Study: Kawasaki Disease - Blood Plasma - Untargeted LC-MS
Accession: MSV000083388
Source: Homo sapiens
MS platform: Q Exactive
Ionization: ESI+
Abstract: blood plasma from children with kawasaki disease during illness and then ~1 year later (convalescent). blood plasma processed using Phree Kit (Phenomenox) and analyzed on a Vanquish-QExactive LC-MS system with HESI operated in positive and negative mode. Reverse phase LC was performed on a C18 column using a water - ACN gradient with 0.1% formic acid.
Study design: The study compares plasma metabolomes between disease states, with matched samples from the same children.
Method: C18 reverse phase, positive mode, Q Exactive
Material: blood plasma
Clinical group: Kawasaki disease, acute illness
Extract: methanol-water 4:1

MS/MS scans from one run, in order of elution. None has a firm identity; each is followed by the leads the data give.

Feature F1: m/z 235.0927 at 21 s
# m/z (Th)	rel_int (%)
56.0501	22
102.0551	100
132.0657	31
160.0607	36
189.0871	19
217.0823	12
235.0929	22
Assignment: [M+H]+ of C8H14N2O6, probably Ethylenediaminetriacetic acid, O=C(O)CNCCN(CC(=O)O)CC(=O)O. Class: Carboxylic acids and derivatives.
Structure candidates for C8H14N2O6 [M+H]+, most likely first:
  Ethylenediaminetriacetic acid, O=C(O)CNCCN(CC(=O)O)CC(=O)O 0.71
  none of these 0.29
Fragment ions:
  235.0929 = C8H15N2O6+ (precursor)
  217.0823 = C8H13N2O5+ (H2O lost)
  189.0871 = C7H13N2O4+ (CH2O2 lost)
  160.0607 = C6H10NO4+ (piece *CCN(CC(=O)O)CC(=O)O)
  132.0657 = C5H10NO3+
  102.0551 = C4H8NO2+ (piece *CCNCC(=O)O)
  56.0501 = C3H6N+

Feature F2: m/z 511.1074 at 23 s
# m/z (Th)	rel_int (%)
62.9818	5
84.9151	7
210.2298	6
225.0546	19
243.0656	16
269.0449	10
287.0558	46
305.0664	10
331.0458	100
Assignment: Tentative formulas, best first: C22H23O14+ (score 0.54, explains 81%). If C22H23O14+: peaks explained: 331.0458 C16H11O8+, 305.0664 C15H13O7+, 287.0558 C15H11O6+, 269.0449 C15H9O5+, 243.0656 C14H11O4+, 225.0546 C14H9O3+.

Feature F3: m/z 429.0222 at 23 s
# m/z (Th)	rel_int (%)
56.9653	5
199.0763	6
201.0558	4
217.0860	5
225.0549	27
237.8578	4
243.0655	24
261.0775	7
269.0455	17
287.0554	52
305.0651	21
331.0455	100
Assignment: Precursor loses H3PO4 to 331.0455. Tentative formulas, best first: C16H14O12P+ (score 0.40, explains 85%).

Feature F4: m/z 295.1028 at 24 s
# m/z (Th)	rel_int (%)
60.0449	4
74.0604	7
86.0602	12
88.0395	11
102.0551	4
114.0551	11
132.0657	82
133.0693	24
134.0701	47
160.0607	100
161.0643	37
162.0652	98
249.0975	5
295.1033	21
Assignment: By mass alone: 132.0657 C5H10NO3+, 114.0551 C5H8NO2+, 88.0395 C3H6NO2+, 86.0602 C4H8NO+, 74.0604 C3H8NO+.

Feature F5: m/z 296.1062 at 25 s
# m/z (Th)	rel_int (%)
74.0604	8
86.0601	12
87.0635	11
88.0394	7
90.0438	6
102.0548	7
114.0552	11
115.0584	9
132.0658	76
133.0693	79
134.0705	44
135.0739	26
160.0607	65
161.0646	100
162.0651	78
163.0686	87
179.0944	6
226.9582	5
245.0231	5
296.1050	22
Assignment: By mass alone: 132.0658 C5H10NO3+, 114.0552 C5H8NO2+, 102.0548 C4H8NO2+, 88.0394 C3H6NO2+, 86.0601 C4H8NO+, 74.0604 C3H8NO+.

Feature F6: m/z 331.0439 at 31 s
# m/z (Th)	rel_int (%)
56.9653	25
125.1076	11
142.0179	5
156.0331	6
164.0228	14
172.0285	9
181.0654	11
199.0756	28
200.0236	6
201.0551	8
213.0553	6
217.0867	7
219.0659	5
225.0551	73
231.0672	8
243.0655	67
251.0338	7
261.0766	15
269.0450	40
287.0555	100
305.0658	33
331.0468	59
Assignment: By mass alone: 125.1076 C7H13N2+. Tentative formulas, best first: C10H12N4O7P+ (score 0.25, explains 73%).

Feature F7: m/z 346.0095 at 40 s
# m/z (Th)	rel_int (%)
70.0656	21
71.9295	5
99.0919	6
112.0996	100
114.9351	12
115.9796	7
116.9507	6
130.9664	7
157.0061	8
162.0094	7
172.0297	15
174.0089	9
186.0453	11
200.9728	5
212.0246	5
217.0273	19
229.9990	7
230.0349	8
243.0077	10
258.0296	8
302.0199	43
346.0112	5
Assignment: Precursor loses CO2 to 302.0199. By mass alone: 99.0919 C5H11N2+, 70.0656 C4H8N+. Often a marker: 70.0656 (proline immonium); isomers are possible.

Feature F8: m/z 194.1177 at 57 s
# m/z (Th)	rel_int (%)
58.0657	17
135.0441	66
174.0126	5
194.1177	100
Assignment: Tentatively (4-carboxyphenyl)methyl-trimethylazanium, C[N+](C)(C)Cc1ccc(C(=O)O)cc1 (C11H16NO2, [M]+).
Structure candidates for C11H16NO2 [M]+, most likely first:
  (4-carboxyphenyl)methyl-trimethylazanium, C[N+](C)(C)Cc1ccc(C(=O)O)cc1 0.57
  (3-carboxyphenyl)methyl-trimethylazanium, C[N+](C)(C)Cc1cccc(C(=O)O)c1 0.06
  none of these 0.37
Fragment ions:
  194.1177 = C11H16NO2+ (precursor)
  135.0441 = C8H7O2+ (C3H9N lost)
  58.0657 = C3H8N+

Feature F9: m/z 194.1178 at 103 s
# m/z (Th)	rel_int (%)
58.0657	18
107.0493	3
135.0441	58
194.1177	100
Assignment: Tentatively (4-carboxyphenyl)methyl-trimethylazanium, C[N+](C)(C)Cc1ccc(C(=O)O)cc1 (C11H16NO2, [M]+).
Structure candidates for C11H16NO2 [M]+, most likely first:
  (4-carboxyphenyl)methyl-trimethylazanium, C[N+](C)(C)Cc1ccc(C(=O)O)cc1 0.58
  (3-carboxyphenyl)methyl-trimethylazanium, C[N+](C)(C)Cc1cccc(C(=O)O)c1 0.06
  none of these 0.36
Fragment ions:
  194.1177 = C11H16NO2+ (precursor)
  135.0441 = C8H7O2+ (C3H9N lost)
  107.0493 = C7H7O+ (C4H9NO lost)
  58.0657 = C3H8N+

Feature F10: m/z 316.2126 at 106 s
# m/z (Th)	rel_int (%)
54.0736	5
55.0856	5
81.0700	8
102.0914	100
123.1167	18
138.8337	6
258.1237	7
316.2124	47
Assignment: C16H30NO5+; most likely C16H29NO5 as [M+H]+. No structure assigned.
Structure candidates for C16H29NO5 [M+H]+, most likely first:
  COC(=O)CCC(=O)OCCN1C(C)(C)CC(O)CC1(C)C 0.11
  CC1(C)CC(OC(=O)CCCC(=O)O)CC(C)(C)N1CCO (in silico) 0.03
  COC(=O)CCC(=O)OC1CC(C)(C)N(CCO)C(C)(C)C1 (in silico) 0.03
  none of these 0.83
Fragment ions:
  316.2124 = C16H30NO5+ (precursor)
  123.1167 = C9H15+
  102.0914 = C5H12NO+
  81.0700 = C6H9+

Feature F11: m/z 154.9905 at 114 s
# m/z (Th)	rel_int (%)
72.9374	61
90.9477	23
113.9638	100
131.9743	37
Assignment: Reads as inorganic or metal-containing ion.

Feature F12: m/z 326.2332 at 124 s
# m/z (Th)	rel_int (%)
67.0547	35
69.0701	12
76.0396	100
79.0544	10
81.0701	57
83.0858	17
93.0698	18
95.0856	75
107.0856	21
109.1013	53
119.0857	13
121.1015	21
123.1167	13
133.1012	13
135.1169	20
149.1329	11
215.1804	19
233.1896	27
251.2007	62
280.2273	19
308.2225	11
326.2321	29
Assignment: A weak lead: FA 16:2;O amide of glycine, C18H31NO4, [M+H]+.
Fragment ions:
  326.2321 = C18H32NO4+ (precursor)
  308.2225 = C18H30NO3+ (H2O lost)
  280.2273 = C17H30NO2+ (CH2O2 lost)
  251.2007 = C16H27O2+ (C2H5NO2 lost)
  233.1896 = C16H25O+ (C2H7NO3 lost)
  215.1804 = C16H23+
  149.1329 = C11H17+
  135.1169 = C10H15+
  133.1012 = C10H13+
  123.1167 = C9H15+
  121.1015 = C9H13+
  119.0857 = C9H11+
  109.1013 = C8H13+
  107.0856 = C8H11+
  95.0856 = C7H11+
  93.0698 = C7H9+
  83.0858 = C6H11+
  81.0701 = C6H9+
  79.0544 = C6H7+
  76.0396 = C2H6NO2+
  69.0701 = C5H9+
  67.0547 = C5H7+

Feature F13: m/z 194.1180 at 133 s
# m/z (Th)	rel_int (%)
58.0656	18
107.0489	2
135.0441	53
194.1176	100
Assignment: Tentatively (4-carboxyphenyl)methyl-trimethylazanium, C[N+](C)(C)Cc1ccc(C(=O)O)cc1 (C11H16NO2, [M]+).
Structure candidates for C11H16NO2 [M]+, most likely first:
  (4-carboxyphenyl)methyl-trimethylazanium, C[N+](C)(C)Cc1ccc(C(=O)O)cc1 0.58
  (3-carboxyphenyl)methyl-trimethylazanium, C[N+](C)(C)Cc1cccc(C(=O)O)c1 0.06
  none of these 0.36
Fragment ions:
  194.1176 = C11H16NO2+ (precursor)
  135.0441 = C8H7O2+ (C3H9N lost)
  107.0489 = C7H7O+ (C4H9NO lost)
  58.0656 = C3H8N+

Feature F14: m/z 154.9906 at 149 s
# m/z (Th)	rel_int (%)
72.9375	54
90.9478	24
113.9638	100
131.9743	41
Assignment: Reads as inorganic or metal-containing ion.

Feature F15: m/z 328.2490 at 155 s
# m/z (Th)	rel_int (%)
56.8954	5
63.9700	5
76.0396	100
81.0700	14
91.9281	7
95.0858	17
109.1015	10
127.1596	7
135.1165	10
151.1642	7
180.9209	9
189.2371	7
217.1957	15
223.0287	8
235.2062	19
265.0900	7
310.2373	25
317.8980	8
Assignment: A weak lead: FA 16:1;O amide of glycine, C18H33NO4, [M+H]+.
Fragment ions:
  310.2373 = C18H32NO3+ (H2O lost)
  235.2062 = C16H27O+ (C2H7NO3 lost)
  217.1957 = C16H25+
  135.1165 = C10H15+
  109.1015 = C8H13+
  95.0858 = C7H11+
  81.0700 = C6H9+
  76.0396 = C2H6NO2+

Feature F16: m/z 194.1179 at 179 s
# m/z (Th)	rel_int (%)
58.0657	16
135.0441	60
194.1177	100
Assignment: Tentatively (4-carboxyphenyl)methyl-trimethylazanium, C[N+](C)(C)Cc1ccc(C(=O)O)cc1 (C11H16NO2, [M]+).
Structure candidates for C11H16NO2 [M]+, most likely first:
  (4-carboxyphenyl)methyl-trimethylazanium, C[N+](C)(C)Cc1ccc(C(=O)O)cc1 0.58
  (3-carboxyphenyl)methyl-trimethylazanium, C[N+](C)(C)Cc1cccc(C(=O)O)c1 0.06
  none of these 0.36
Fragment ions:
  194.1177 = C11H16NO2+ (precursor)
  135.0441 = C8H7O2+ (C3H9N lost)
  58.0657 = C3H8N+

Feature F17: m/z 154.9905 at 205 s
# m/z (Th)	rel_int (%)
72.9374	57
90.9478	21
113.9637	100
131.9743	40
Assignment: Reads as inorganic or metal-containing ion.

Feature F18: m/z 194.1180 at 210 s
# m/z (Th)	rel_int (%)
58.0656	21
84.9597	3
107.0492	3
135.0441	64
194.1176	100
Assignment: Tentatively (4-carboxyphenyl)methyl-trimethylazanium, C[N+](C)(C)Cc1ccc(C(=O)O)cc1 (C11H16NO2, [M]+).
Structure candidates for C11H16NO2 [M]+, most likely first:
  (4-carboxyphenyl)methyl-trimethylazanium, C[N+](C)(C)Cc1ccc(C(=O)O)cc1 0.58
  (3-carboxyphenyl)methyl-trimethylazanium, C[N+](C)(C)Cc1cccc(C(=O)O)c1 0.06
  none of these 0.36
Fragment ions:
  194.1176 = C11H16NO2+ (precursor)
  135.0441 = C8H7O2+ (C3H9N lost)
  107.0492 = C7H7O+ (C4H9NO lost)
  58.0656 = C3H8N+

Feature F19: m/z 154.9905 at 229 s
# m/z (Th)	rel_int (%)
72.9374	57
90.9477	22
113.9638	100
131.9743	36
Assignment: Reads as inorganic or metal-containing ion.

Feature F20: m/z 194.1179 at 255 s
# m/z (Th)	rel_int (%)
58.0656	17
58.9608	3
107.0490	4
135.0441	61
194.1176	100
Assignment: Tentatively (4-carboxyphenyl)methyl-trimethylazanium, C[N+](C)(C)Cc1ccc(C(=O)O)cc1 (C11H16NO2, [M]+).
Structure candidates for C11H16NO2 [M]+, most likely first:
  (4-carboxyphenyl)methyl-trimethylazanium, C[N+](C)(C)Cc1ccc(C(=O)O)cc1 0.57
  (3-carboxyphenyl)methyl-trimethylazanium, C[N+](C)(C)Cc1cccc(C(=O)O)c1 0.06
  none of these 0.37
Fragment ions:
  194.1176 = C11H16NO2+ (precursor)
  135.0441 = C8H7O2+ (C3H9N lost)
  107.0490 = C7H7O+ (C4H9NO lost)
  58.0656 = C3H8N+

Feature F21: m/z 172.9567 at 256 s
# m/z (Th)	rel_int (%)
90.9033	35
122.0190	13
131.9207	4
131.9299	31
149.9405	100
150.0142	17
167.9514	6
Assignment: Reads as inorganic or metal-containing ion.

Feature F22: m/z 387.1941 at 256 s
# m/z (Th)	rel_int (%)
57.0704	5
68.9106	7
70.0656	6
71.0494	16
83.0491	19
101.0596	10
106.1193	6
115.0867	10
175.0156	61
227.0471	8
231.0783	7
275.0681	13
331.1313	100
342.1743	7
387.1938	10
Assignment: Ion formula probably C21H27N2O5+.
Fragment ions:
  387.1938 = C21H27N2O5+ (precursor)
  331.1313 = C17H19N2O5+ (C4H8 lost)
  275.0681 = C13H11N2O5+
  115.0867 = C5H11N2O+
  101.0596 = C5H9O2+
  83.0491 = C5H7O+
  71.0494 = C4H7O+
  70.0656 = C4H8N+
  57.0704 = C4H9+
